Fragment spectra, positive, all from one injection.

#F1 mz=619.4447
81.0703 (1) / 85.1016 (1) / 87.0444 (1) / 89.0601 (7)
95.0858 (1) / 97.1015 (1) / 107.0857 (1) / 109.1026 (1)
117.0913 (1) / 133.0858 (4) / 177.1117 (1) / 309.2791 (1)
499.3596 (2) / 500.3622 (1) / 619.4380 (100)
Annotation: Low-mass fragments fit 117.0913 C6H13O2+, 107.0857 C8H11+, 97.1015 C7H13+, 95.0858 C7H11+, 89.0601 C4H9O2+, 87.0444 C4H7O2+, 85.1016 C6H13+, 81.0703 C6H9+. Possible markers: 89.0601 (polyethylene glycol unit). Candidate ion formulas, none certain: C32H64N2O7P+ (95% of fragment height). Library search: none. Eluted at 330 s.

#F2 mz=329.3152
95.0859 (2) / 268.2631 (100) = C17H34NO+ loss of C2H7NO / 269.2664 (23) / 329.3156 (11) = C19H41N2O2+ precursor
Annotation: Likely N,N-dimethyl-3-(tetradecanoylamino)propan-1-amine oxide, CCCCCCCCCCCCCC(=O)NCCC[N+](C)(C)[O-] or a close isomer (C19H40N2O2, [M+H]+). Estimated probability 0.72. Eluted at 337 s.
Possible structures for C19H40N2O2 [M+H]+ (probability): N,N-dimethyl-3-(tetradecanoylamino)propan-1-amine oxide, CCCCCCCCCCCCCC(=O)NCCC[N+](C)(C)[O-]: 0.72; something else: 0.28

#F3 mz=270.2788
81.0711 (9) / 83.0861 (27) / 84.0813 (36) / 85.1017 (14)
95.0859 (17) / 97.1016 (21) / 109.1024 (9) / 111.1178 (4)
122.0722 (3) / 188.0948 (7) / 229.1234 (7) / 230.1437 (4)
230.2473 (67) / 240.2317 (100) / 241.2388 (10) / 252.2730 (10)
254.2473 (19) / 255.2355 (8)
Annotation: Candidate ion formulas, none certain: C17H36NO+ (65% of fragment height). The first would be C17H35NO as [M+H]+. Under C17H36NO+: peaks explained: 254.2473 C16H32NO+, 240.2317 C15H30NO+, 230.2473 C14H32NO+, 111.1178 C8H15+, 97.1016 C7H13+, 95.0859 C7H11+, 85.1017 C6H13+, 84.0813 C5H10N+, 83.0861 C6H11+. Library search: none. Eluted at 364 s.

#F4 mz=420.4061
83.0868 (3) / 85.1017 (16) = C6H13+ / 87.0445 (13) = C4H7O2+ / 89.0602 (100)
90.0645 (3) / 97.1027 (4) / 107.0705 (8) = C4H11O3+ / 133.0859 (26)
149.0252 (3) / 151.0963 (51) = C6H15O4+ / 152.1019 (4) / 175.0990 (5)
195.1253 (2) / 357.2145 (2) / 403.3778 (9) = C24H51O4+ loss of NH3 / 404.3886 (3)
405.3625 (2)
Annotation: Tentatively 2-[2-(2-octadecoxyethoxy)ethoxy]ethanol, CCCCCCCCCCCCCCCCCCOCCOCCOCCO or a related isomer (C24H50O4, [M+NH4]+). Class: Organooxygen compounds. Estimated probability 0.65. Eluted at 380 s.
Possible structures for C24H50O4 [M+NH4]+ (probability): 2-[2-(2-octadecoxyethoxy)ethoxy]ethanol, CCCCCCCCCCCCCCCCCCOCCOCCOCCO: 0.65; CC(C)CCCCCCCCCCCCCCCOCCOCCOCCO (in silico): 0.03; something else: 0.32

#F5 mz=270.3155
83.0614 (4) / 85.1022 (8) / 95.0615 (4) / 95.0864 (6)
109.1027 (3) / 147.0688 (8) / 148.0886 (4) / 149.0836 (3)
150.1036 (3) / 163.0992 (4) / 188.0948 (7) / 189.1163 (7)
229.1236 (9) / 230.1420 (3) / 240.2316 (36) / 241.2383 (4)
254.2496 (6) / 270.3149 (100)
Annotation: The ion is C18H40N+. A better scan would help confirm this. Eluted at 400 s.

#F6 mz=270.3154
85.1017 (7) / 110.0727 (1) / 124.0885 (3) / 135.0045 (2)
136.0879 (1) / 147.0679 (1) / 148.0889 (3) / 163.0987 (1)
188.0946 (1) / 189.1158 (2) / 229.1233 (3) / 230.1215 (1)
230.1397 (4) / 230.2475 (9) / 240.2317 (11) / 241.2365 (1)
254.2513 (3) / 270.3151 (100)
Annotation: Best ion formula, uncertain: C18H40N+. A better scan would help confirm this. Eluted at 430 s.

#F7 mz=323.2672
81.0710 (4) / 83.0866 (3) / 90.9780 (15) / 95.0869 (4)
97.1018 (5) = C7H13+ / 122.0591 (4) / 145.8934 (3) / 255.0575 (29)
262.2138 (100) = C15H29NNaO+ loss of C2H7NO / 263.2209 (24) / 284.2978 (4) / 323.2671 (32) = C17H36N2NaO2+ precursor
Annotation: Likely lauramidopropyl dimethylamine oxide, CCCCCCCCCCCC(=O)NCCC[N+](C)(C)[O-] or a close isomer (C17H36N2O2, [M+Na]+). Class: Fatty Acyls. Another ion of the same compound would help confirm this. Estimated probability 0.71. Eluted at 442 s.

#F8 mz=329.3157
124.0871 (7) / 165.1134 (7) / 166.0998 (2) / 207.1239 (12)
268.2632 (100) = C17H34NO+ loss of C2H7NO / 269.2665 (22) / 329.3157 (11) = C19H41N2O2+ precursor
Annotation: Ion C19H41N2O2+, likely [M+H]+ of C19H40N2O2; structure open. Estimated probability 0.74. Eluted at 463 s.
Possible structures for C19H40N2O2 [M+H]+ (probability): N,N-dimethyl-3-(tetradecanoylamino)propan-1-amine oxide, CCCCCCCCCCCCCC(=O)NCCC[N+](C)(C)[O-]: 0.41; something else: 0.59

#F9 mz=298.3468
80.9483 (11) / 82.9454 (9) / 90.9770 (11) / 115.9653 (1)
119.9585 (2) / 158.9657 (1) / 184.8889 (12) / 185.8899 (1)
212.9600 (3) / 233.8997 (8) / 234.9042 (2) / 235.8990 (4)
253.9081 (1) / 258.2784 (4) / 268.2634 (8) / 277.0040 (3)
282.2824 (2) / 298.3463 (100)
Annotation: Best ion formula, uncertain: C20H44N+. Eluted at 467 s.

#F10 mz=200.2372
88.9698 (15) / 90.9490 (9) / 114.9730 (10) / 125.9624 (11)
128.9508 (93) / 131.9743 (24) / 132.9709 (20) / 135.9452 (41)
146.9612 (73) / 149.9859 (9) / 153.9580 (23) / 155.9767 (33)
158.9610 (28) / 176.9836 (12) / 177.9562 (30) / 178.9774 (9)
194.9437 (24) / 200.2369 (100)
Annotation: Likely inorganic or metal-containing ion. Estimated probability 0.80. Eluted at 503 s.

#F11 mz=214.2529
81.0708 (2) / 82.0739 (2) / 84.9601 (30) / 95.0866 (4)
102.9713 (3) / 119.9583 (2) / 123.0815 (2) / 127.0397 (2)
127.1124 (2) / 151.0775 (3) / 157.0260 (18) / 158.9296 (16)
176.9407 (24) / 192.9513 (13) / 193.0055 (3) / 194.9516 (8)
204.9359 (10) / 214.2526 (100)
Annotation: Best ion formula, uncertain: C14H32N+. The call may need more than this one scan. Some main peaks are unassigned, so the spectrum may be mixed. Eluted at 517 s.

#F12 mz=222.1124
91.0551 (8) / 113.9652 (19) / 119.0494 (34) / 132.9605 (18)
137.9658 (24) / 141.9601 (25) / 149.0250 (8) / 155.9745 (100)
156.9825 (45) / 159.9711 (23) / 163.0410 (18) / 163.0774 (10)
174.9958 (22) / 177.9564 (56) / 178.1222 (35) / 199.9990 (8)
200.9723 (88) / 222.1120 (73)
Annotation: The ion is C12H16NO3+. A better scan would help confirm this. Some main peaks are unassigned, so the spectrum may be mixed. Eluted at 540 s.

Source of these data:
Listed for the study as a whole: Homo sapiens, environmental samples
MS platform: Orbitrap (Q-Exactive)
Preparation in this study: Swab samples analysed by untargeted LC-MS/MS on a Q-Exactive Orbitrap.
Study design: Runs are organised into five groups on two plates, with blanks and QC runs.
Sample: material: swab
